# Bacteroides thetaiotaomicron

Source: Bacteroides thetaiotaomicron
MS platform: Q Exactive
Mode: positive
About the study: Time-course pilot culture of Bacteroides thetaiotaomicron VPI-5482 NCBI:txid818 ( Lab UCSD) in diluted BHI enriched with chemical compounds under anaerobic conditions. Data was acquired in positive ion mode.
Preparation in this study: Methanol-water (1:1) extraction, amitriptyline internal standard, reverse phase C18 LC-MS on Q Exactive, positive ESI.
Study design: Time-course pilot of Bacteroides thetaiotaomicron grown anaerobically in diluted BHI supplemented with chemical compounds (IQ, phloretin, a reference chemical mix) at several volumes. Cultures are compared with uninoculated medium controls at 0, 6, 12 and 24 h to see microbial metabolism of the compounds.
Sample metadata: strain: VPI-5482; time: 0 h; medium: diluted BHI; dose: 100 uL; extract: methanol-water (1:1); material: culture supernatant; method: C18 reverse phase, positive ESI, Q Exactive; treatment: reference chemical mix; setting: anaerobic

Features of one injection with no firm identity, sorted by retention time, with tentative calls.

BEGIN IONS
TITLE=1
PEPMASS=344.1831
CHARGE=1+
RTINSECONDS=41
55.0548 3
70.0655 78 C4H8N+
71.0688 4
72.0811 70 C4H10N+
84.0445 6 C4H6NO+
84.0809 13 C5H10N+
86.0965 6 C5H12N+
102.0550 13 C4H8NO2+
110.0713 8 C5H8N3+
116.0706 100 C5H10NO2+
118.0863 5 C5H12NO2+
127.0866 8 C6H11N2O+
128.0904 4
129.1022 17 C6H13N2O+
130.1059 6
142.9482 3
147.0762 2
155.0817 4 C7H11N2O2+
156.0867 3
169.1337 5 C9H17N2O+
181.0973 3
183.1129 6 C9H15N2O2+
183.1492 2
197.1283 2
199.1077 9 C9H15N2O3+
201.1234 43 C9H17N2O3+
209.0917 2
227.1027 17 C10H15N2O4+
229.1184 34 C10H17N2O4+
229.1709 2
244.1293 2
245.1330 5
344.1806 7 C15H26N3O6+ precursor
END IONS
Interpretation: Likely formula C15H25N3O6 ([M+H]+, ion C15H26N3O6+). Class: Carboxylic acids and derivatives.

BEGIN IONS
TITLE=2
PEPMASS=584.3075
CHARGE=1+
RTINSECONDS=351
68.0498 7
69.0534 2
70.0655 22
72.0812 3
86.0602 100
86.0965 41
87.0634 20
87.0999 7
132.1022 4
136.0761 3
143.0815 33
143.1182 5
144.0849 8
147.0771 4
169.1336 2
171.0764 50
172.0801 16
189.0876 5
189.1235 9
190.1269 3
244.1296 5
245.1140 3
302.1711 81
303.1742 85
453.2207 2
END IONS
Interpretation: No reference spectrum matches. Formula: undetermined. Small ions: 171.0764 C7H11N2O3+, 143.0815 C6H11N2O2+, 86.0965 C5H12N+, 86.0602 C4H8NO+, 70.0655 C4H8N+, 68.0498 C4H6N+.

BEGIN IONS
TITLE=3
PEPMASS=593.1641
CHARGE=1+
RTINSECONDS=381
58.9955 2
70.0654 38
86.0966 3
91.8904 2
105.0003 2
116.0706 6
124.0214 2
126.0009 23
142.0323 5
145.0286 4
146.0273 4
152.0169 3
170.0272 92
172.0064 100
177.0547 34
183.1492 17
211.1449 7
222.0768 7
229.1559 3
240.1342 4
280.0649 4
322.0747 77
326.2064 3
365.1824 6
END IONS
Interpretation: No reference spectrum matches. Formula: undetermined. Small ions: 116.0706 C5H10NO2+, 70.0654 C4H8N+.

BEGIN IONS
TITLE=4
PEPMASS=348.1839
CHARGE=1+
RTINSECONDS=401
67.0545 17 C5H7+
71.0495 25 C4H7O+
81.0702 35 C6H9+
85.0649 23 C5H9O+
91.0543 10 C7H7+
93.0698 7 C7H9+
105.0698 4
107.0857 9 C8H11+
109.1013 16 C8H13+
123.1167 21 C9H15+
133.1013 49 C10H13+
148.0428 9 C5H10NO2S+
151.1118 37 C10H15O+
169.1225 62 C10H17O2+
183.1381 9 C11H19O2+
187.1329 100 C10H19O3+
201.1489 29 C11H21O3+
316.1574 11 C15H26NO4S+ (loss of CH4O)
348.1855 20 C16H30NO5S+ precursor
END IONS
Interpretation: Best ion formula, uncertain: C16H30NO5S+.

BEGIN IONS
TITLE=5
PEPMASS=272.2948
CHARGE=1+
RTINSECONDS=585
55.0547 2
69.0704 6 C5H9+
74.9313 3
83.0858 6 C6H11+
97.1012 6 C7H13+
152.9445 4
170.9551 10
188.9668 3
230.9589 4
254.2843 100 C17H36N+ (loss of H2O)
272.2954 26 C17H38NO+ precursor
END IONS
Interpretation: Tentatively the lipid SPB 17:0;O (C17H37NO, [M+H]+).

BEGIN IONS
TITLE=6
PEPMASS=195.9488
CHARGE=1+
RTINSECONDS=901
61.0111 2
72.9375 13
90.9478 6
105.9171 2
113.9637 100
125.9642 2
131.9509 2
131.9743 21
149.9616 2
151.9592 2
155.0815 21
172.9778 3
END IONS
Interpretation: Likely inorganic or metal-containing ion.
